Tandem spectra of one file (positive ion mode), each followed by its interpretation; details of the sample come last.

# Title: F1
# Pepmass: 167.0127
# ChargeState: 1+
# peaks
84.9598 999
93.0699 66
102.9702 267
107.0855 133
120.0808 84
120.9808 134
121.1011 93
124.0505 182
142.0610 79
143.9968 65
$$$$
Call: Reads as inorganic or metal-containing ion. This scan alone may not settle the call. It comes off at 223 s.

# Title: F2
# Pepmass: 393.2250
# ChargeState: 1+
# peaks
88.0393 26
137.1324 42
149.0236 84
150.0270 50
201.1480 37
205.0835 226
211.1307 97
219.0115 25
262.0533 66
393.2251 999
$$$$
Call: Best ion formula, uncertain: C20H34NaO6+. It comes off at 210 s.
Peaks: 393.2251: C20H34NaO6+ precursor; 211.1307: C10H20NaO3+; 205.0835: C10H14NaO3+; 201.1480: C11H21O3+; 149.0236: C8H5O3+; 137.1324: C10H17+
Chance of each structure for C20H34O6 [M+Na]+: 0.30 CCCCCC1OC(C(O)C=CC(O)CC=CCCCC(=O)O)CC1O; 0.70 not listed

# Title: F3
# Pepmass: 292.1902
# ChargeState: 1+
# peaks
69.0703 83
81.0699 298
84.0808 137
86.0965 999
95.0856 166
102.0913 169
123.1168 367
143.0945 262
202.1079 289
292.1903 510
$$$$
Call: Best ion formula, uncertain: C17H26NO3+. Another ion of the same compound would help confirm this. It comes off at 221 s.
Peaks: 292.1903: C17H26NO3+ precursor; 123.1168: C9H15+; 102.0913: C5H12NO+; 95.0856: C7H11+; 86.0965: C5H12N+; 84.0808: C5H10N+; 81.0699: C6H9+; 69.0703: C5H9+

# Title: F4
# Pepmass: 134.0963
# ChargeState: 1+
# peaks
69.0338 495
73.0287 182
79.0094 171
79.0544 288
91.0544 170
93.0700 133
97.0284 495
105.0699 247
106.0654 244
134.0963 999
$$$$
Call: Likely formula C9H11N ([M+H]+, ion C9H12N+). It comes off at 179 s.

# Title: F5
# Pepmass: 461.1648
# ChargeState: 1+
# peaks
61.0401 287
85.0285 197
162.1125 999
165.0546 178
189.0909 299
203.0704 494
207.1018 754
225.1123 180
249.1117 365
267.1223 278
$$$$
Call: Likely formula C20H28O12 ([M+H]+, ion C20H29O12+). It comes off at 195 s.
Peaks: 267.1223: C14H19O5+; 249.1117: C14H17O4+; 225.1123: C12H17O4+; 207.1018: C12H15O3+; 203.0704: C12H11O3+; 189.0909: C12H13O2+; 165.0546: C9H9O3+; 85.0285: C4H5O2+

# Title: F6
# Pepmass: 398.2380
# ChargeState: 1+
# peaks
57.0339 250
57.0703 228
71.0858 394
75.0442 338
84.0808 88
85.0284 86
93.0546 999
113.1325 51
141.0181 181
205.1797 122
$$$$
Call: Likely formula C17H32O9 ([M+NH4]+, ion C17H36NO9+). Another ion of the same compound would help confirm this. It comes off at 247 s.
Peaks: 205.1797: C11H25O3+; 141.0181: C6H5O4+; 113.1325: C8H17+; 93.0546: C3H9O3+; 85.0284: C4H5O2+; 75.0442: C3H7O2+; 71.0858: C5H11+; 57.0703: C4H9+; 57.0339: C3H5O+

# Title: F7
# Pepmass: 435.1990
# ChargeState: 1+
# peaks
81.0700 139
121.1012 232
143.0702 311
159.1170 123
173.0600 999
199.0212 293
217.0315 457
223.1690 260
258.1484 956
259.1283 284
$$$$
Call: Likely formula C21H32O8 ([M+Na]+, ion C21H32NaO8+). This scan alone may not settle the call. It comes off at 220 s.
Peaks: 223.1690: C14H23O2+; 217.0315: C6H10NaO7+; 199.0212: C6H8NaO6+; 173.0600: C11H9O2+; 159.1170: C12H15+; 143.0702: C7H11O3+; 121.1012: C9H13+; 81.0700: C6H9+

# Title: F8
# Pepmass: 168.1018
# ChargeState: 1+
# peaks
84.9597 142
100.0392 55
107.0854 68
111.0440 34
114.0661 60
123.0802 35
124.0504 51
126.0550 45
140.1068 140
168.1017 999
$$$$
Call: The ion is C9H14NO2+. It comes off at 131 s.
Peaks: 168.1017: C9H14NO2+ precursor; 140.1068: C8H14NO+; 126.0550: C6H8NO2+; 123.0802: C8H11O+; 111.0440: C6H7O2+; 107.0854: C8H11+; 100.0392: C4H6NO2+
Chance of each structure for C9H13NO2 [M+H]+: 0.34 Ethinamate, C#CC1(OC(N)=O)CCCCC1; 0.11 Azaspirodecanedione, O=C1CC2(CCCC2)CC(=O)N1; 0.55 not listed

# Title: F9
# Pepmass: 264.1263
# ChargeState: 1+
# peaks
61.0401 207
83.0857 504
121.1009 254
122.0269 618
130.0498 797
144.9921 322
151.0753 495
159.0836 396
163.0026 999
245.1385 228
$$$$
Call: Likely formula C11H21NO4S ([M+H]+, ion C11H22NO4S+). Class: Carboxylic acids and derivatives. It comes off at 173 s.
Peaks: 159.0836: C8H15OS+; 151.0753: C9H11O2+; 130.0498: C5H8NO3+; 122.0269: C3H8NO2S+; 121.1009: C9H13+; 83.0857: C6H11+

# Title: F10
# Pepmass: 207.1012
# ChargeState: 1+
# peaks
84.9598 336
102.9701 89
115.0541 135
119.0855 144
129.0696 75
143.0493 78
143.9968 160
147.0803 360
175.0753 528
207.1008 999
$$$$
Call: The ion is C12H15O3+. This scan alone may not settle the call. It comes off at 242 s.
Peaks: 207.1008: C12H15O3+ precursor; 175.0753: C11H11O2+; 147.0803: C10H11O+; 143.0493: C10H7O+; 129.0696: C10H9+; 119.0855: C9H11+; 115.0541: C9H7+

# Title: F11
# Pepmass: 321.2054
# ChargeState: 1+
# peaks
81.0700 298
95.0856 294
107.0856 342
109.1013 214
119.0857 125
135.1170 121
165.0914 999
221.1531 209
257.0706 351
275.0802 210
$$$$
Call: Low-mass fragments fit 165.0914 C10H13O2+, 135.1170 C10H15+, 119.0857 C9H11+, 109.1013 C8H13+, 107.0856 C8H11+, 95.0856 C7H11+, 81.0700 C6H9+. No formula scored well. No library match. It comes off at 207 s.

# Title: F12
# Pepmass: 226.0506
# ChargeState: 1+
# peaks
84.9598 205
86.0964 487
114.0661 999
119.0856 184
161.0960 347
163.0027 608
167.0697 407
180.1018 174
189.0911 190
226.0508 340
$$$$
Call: The ion is C8H13NNaO3S+. Another ion of the same compound would help confirm this. It comes off at 140 s.

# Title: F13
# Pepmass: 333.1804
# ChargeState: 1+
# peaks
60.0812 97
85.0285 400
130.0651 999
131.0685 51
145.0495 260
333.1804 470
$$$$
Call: Likely formula C18H24N2O4 ([M+H]+, ion C18H25N2O4+). Class: Indoles and derivatives. It comes off at 184 s.
Peaks: 333.1804: C18H25N2O4+ precursor; 145.0495: C6H9O4+; 130.0651: C9H8N+; 85.0285: C4H5O2+; 60.0812: C3H10N+
Chance of each structure for C18H24N2O4 [M+H]+: 0.16 C[N+](C)(C)CC(CC(=O)[O-])OC(=O)CCc1c[nH]c2ccccc12 (in silico); 0.84 not listed

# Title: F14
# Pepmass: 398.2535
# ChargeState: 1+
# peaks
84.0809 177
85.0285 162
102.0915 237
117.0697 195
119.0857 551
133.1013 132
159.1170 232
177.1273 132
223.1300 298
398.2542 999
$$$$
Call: Likely formula C21H35NO6 ([M+H]+, ion C21H36NO6+). It comes off at 207 s.
Peaks: 398.2542: C21H36NO6+ precursor; 177.1273: C12H17O+; 159.1170: C12H15+; 133.1013: C10H13+; 119.0857: C9H11+; 117.0697: C9H9+; 102.0915: C5H12NO+; 85.0285: C4H5O2+; 84.0809: C5H10N+

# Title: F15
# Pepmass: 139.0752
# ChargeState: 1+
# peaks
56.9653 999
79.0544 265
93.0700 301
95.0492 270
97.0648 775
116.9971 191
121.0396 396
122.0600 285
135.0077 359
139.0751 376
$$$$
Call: The ion is C8H11O2+. It comes off at 151 s.

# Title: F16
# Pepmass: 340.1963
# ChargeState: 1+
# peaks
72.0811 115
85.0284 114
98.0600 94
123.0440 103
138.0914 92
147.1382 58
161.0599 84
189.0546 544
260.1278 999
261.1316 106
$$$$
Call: The ion is C14H30NO8+. This scan alone may not settle the call. It comes off at 215 s.

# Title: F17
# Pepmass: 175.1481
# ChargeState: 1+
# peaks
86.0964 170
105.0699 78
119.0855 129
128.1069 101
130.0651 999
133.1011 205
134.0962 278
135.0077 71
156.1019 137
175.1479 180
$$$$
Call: Mass differences fit C3H6 to 133.1011, C4H8 to 119.0855. Low-mass fragments fit 133.1011 C10H13+, 119.0855 C9H11+, 105.0699 C8H9+. No formula scored well. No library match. It comes off at 198 s.

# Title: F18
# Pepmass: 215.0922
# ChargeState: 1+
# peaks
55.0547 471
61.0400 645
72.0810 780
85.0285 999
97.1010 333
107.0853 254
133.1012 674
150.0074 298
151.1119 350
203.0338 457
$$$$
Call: Best ion formula, uncertain: C10H15O5+. Another ion of the same compound would help confirm this. It comes off at 191 s.
Peaks: 107.0853: C8H11+; 97.1010: C7H13+; 85.0285: C4H5O2+; 55.0547: C4H7+

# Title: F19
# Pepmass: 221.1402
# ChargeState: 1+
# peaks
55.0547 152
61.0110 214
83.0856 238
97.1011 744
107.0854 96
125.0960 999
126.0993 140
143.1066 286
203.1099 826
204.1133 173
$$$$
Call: Best ion formula, uncertain: C10H22NO2S+. The selected precursor is its M+1 isotope peak. It comes off at 196 s.

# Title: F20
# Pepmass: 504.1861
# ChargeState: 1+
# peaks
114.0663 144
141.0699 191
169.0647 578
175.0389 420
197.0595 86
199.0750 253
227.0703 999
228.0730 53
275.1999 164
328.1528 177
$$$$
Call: Low-mass fragments fit 141.0699 C11H9+, 114.0663 C4H8N3O+. No formula scored well. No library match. It comes off at 245 s.

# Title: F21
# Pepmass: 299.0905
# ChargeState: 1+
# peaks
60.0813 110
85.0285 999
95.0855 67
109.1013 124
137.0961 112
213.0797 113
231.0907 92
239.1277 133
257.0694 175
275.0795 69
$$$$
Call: Low-mass fragments fit 137.0961 C9H13O+, 109.1013 C8H13+, 95.0855 C7H11+, 85.0285 C4H5O2+, 60.0813 C3H10N+. Commonly read as 85.0285 (the acylcarnitine marker), though other structures fit. No formula scored well. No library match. It comes off at 207 s.

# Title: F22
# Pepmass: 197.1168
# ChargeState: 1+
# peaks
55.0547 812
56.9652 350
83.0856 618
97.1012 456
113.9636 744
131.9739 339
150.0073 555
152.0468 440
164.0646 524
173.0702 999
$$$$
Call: Low-mass fragments fit 97.1012 C7H13+, 83.0856 C6H11+, 55.0547 C4H7+. No formula scored well. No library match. It comes off at 189 s.

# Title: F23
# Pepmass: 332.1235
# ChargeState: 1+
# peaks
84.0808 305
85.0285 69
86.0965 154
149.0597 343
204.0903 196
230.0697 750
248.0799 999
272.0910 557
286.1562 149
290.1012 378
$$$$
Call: Low-mass fragments fit 86.0965 C5H12N+, 85.0285 C4H5O2+, 84.0808 C5H10N+. Commonly read as 86.0965 (leucine or isoleucine immonium), 84.0808 (lysine or pipecolate immonium), though other structures fit. No formula scored well. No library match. It comes off at 127 s.

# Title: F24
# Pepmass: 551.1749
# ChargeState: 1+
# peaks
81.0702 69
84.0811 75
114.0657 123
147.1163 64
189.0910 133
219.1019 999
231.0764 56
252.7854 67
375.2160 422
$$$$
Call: Best ion formula, uncertain: C26H31O13+. It comes off at 208 s.
Peaks: 219.1019: C13H15O3+; 189.0910: C12H13O2+; 147.1163: C11H15+; 81.0702: C6H9+

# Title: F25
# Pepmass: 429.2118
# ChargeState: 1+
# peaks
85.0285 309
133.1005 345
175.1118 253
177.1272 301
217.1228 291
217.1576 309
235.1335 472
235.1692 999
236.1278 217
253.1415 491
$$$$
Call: Best ion formula, uncertain: C21H33O9+. It comes off at 179 s.
Peaks: 235.1692: C15H23O2+; 235.1335: C14H19O3+; 217.1228: C14H17O2+; 177.1272: C12H17O+; 175.1118: C12H15O+; 133.1005: C10H13+; 85.0285: C4H5O2+

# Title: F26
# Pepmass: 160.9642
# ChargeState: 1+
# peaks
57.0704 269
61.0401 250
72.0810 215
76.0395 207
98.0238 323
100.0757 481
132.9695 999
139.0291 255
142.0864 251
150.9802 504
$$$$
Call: Mass differences fit CO to 132.9695. No formula scored well. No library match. It comes off at 208 s.

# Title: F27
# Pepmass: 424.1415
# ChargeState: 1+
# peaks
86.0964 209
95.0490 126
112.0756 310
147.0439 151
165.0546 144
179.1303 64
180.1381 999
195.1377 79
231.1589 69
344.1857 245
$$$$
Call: Mass differences fit SO3 to 344.1857. Formula candidates: C20H26NO7S+ 0.80. Assuming C20H26NO7S+: fragment formulas: 344.1857 C20H26NO4+, 195.1377 C12H19O2+, 180.1381 C11H18NO+, 165.0546 C9H9O3+, 147.0439 C9H7O2+, 95.0490 C6H7O+. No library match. It comes off at 233 s.

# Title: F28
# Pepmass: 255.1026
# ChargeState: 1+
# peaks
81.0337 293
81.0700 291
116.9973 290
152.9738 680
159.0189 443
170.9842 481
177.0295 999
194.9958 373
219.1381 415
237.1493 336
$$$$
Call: Best ion formula, uncertain: C16H15O3+. The call may need more than this one scan. Much of the strong signal is not assigned to this ion. It comes off at 223 s.

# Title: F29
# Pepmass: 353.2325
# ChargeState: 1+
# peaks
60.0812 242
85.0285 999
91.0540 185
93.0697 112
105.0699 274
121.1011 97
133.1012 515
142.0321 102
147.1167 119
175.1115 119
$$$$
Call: Best ion formula, uncertain: C20H33O5+. It comes off at 189 s.
Peaks: 175.1115: C12H15O+; 147.1167: C11H15+; 133.1012: C10H13+; 121.1011: C9H13+; 105.0699: C8H9+; 93.0697: C7H9+; 91.0540: C7H7+; 85.0285: C4H5O2+

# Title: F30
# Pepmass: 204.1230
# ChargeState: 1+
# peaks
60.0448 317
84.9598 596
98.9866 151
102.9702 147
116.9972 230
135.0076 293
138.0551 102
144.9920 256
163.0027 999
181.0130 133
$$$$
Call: Best ion formula, uncertain: C9H18NO4+. The call may need more than this one scan. Much of the strong signal is not assigned to this ion. It comes off at 200 s.

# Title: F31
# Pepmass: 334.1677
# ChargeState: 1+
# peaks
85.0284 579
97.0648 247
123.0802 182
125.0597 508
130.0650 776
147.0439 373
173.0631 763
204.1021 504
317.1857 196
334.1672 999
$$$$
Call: Low-mass fragments fit 130.0650 C9H8N+, 125.0597 C7H9O2+, 97.0648 C6H9O+, 85.0284 C4H5O2+. Commonly read as 130.0650 (indole methylene), though other structures fit. Formula candidates: C15H28NO5S+ 0.31. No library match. It comes off at 139 s.

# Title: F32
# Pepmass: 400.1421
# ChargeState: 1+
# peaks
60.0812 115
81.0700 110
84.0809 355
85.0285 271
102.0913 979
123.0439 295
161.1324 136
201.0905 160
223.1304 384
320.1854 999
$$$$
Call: Mass differences fit SO3 to 320.1854. Low-mass fragments fit 161.1324 C12H17+, 123.0439 C7H7O2+, 102.0913 C5H12NO+, 85.0285 C4H5O2+, 84.0809 C5H10N+, 81.0700 C6H9+, 60.0812 C3H10N+. Commonly read as 85.0285 (the acylcarnitine marker), 84.0809 (lysine or pipecolate immonium), though other structures fit. No formula scored well. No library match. It comes off at 206 s.

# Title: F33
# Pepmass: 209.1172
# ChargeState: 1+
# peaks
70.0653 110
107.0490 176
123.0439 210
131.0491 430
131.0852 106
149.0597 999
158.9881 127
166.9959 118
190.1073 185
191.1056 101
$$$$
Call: Mass differences fit H2O to 191.1056. Low-mass fragments fit 131.0852 C10H11+, 123.0439 C7H7O2+, 107.0490 C7H7O+, 70.0653 C4H8N+. No formula scored well. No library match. It comes off at 123 s.

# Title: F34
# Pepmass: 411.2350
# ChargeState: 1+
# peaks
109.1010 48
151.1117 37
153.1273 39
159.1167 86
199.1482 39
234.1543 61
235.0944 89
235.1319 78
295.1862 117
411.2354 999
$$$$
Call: Low-mass fragments fit 159.1167 C12H15+, 153.1273 C10H17O+, 151.1117 C10H15O+, 109.1010 C8H13+. No formula scored well. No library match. It comes off at 197 s.

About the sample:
Organism: Homo sapiens
Mass spectrometer: Q Exactive
Material: urine
Method: C18 RP-UHPLC, positive mode, Q Exactive
Study: IIN - Seed Urine Data
